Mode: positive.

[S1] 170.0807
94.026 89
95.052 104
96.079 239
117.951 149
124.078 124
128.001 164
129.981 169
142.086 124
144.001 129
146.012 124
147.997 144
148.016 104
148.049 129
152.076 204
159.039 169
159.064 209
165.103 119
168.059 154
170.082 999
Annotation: Best ion formula, uncertain: C8H12NO3+. A better scan would help confirm this. Some main peaks are unassigned, so the spectrum may be mixed. Elutes at 37 s.

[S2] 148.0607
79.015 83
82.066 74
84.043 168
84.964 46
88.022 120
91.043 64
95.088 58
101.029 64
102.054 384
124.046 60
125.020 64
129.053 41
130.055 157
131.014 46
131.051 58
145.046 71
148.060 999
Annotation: Ion formula C5H10NO4+; adduct and structure open. Elutes at 35 s.

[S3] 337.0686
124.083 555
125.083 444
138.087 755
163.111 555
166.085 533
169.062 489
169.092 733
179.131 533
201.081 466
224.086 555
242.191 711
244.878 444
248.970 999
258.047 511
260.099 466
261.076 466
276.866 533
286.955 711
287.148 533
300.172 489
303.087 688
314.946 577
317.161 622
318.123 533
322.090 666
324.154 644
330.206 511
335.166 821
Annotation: Best ion formula, uncertain: C17H14NaO6+. Elutes at 203 s.

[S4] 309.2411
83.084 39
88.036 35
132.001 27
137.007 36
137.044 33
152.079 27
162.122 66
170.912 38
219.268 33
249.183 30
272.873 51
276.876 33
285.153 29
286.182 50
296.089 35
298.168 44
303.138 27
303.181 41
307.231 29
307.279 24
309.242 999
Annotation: Best ion formula, uncertain: C19H33O3+. A better scan would help confirm this. Elutes at 406 s.

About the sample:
Organism or sample type: Homo sapiens
Mass spectrometer: impact
Study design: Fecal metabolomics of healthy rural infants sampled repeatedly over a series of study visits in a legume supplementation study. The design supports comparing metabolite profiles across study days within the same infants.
Sample: clinical group: healthy; material: feces; method: C18 reverse phase, ESI positive, Maxis Impact HD; time: day 2; extract: ethanol-water (9:1)
Project: Malawi Legume Study
